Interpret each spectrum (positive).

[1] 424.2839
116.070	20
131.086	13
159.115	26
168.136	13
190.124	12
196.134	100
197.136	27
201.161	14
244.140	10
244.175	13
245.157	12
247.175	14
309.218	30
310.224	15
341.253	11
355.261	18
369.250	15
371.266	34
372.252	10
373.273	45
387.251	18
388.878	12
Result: Ion formula probably C27H38NO3+. Some main peaks are unassigned, so the spectrum may be mixed. tR 5.0 min.

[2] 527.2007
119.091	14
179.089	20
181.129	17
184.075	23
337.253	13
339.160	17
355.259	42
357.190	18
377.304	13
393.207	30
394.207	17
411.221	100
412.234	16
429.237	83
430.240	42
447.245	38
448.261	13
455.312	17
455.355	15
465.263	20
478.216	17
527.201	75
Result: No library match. No formula scored well. Neutral losses: SO3 to 447.245. tR 5.0 min.

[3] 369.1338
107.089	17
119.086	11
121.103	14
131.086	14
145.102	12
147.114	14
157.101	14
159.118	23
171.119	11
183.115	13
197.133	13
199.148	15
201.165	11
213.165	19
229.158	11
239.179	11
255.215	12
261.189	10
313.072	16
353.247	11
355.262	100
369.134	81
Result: Ion formula probably C16H26NaO6S+. This ion alone may not settle the call. tR 5.0 min.

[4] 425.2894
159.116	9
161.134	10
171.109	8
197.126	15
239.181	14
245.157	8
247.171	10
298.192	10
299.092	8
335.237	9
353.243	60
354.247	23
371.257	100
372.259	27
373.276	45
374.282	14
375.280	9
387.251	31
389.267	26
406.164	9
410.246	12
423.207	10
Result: Likely formula C24H40O6 ([M+H]+, ion C24H41O6+). tR 5.1 min.

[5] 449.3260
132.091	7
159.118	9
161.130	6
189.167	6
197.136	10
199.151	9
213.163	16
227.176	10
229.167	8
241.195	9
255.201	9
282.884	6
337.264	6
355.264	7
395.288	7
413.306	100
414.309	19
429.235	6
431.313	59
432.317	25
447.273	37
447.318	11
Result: Composition C27H45O5+; not identified further. tR 5.1 min.

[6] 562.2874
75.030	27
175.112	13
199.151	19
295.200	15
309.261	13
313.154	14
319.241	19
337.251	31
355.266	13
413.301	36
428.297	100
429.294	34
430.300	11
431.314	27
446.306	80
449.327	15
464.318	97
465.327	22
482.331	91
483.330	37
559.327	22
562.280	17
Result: Ion formula probably C27H48NO7S2+. Estimated probability 0.51. tR 5.1 min.

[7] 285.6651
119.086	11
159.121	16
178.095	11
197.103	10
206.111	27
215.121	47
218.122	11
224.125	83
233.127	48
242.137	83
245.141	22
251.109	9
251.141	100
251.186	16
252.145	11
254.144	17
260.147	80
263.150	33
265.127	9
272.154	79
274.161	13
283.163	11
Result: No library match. No formula scored well. tR 5.2 min.

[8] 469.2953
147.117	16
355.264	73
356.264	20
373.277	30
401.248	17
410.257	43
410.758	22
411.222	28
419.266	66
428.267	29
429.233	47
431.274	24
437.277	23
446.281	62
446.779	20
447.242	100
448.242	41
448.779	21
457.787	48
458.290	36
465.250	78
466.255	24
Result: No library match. No formula scored well. By mass alone: 147.117 C11H15+. tR 5.2 min.

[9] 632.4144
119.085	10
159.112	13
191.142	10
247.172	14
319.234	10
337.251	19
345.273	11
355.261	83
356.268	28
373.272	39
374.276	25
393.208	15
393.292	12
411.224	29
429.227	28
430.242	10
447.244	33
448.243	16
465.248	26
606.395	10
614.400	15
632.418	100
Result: Ion formula probably C36H58NO8+. This scan alone may not settle the call. tR 5.2 min.

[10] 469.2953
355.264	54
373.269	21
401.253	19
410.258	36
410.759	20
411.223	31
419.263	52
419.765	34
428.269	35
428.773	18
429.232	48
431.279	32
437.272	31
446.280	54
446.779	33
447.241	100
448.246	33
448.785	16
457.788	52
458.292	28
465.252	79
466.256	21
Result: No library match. No formula scored well. tR 5.2 min.

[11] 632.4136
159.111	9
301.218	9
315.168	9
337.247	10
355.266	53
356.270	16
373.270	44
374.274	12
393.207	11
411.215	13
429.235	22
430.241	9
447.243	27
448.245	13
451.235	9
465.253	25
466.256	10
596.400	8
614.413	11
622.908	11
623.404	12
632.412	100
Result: Ion formula probably C36H58NO8+. This scan alone may not settle the call. tR 5.2 min.

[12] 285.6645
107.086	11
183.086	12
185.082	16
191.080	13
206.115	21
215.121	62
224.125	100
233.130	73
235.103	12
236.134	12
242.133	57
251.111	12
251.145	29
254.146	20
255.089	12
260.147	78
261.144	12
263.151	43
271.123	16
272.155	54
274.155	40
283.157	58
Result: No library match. No formula scored well. tR 5.2 min.

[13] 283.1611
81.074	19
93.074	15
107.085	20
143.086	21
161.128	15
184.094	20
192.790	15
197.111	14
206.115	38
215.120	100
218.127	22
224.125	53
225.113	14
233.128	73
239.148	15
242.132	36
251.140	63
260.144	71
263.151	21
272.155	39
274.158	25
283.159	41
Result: Ion formula probably C12H24N2NaO4+. This scan alone may not settle the call. Some main peaks are unassigned, so the spectrum may be mixed. tR 5.2 min.

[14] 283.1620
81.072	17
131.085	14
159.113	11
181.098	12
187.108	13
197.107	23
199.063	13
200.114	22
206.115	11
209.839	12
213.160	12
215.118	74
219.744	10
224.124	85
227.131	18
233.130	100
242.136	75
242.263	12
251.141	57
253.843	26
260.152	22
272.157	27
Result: Ion formula probably C12H24N2NaO4+. This scan alone may not settle the call. Some main peaks are unassigned, so the spectrum may be mixed. tR 5.2 min.

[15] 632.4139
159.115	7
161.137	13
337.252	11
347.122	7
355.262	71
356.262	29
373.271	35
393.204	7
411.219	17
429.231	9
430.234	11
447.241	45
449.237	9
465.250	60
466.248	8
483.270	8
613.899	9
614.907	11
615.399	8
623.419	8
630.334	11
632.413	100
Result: Ion formula probably C36H58NO8+. This scan alone may not settle the call. tR 5.3 min.

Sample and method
Organism: Mus musculus
MS platform: maXis
Preparation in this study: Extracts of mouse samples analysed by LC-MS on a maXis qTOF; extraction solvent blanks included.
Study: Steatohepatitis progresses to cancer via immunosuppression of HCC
Keywords: HCC, NAFLD, NASH
MassIVE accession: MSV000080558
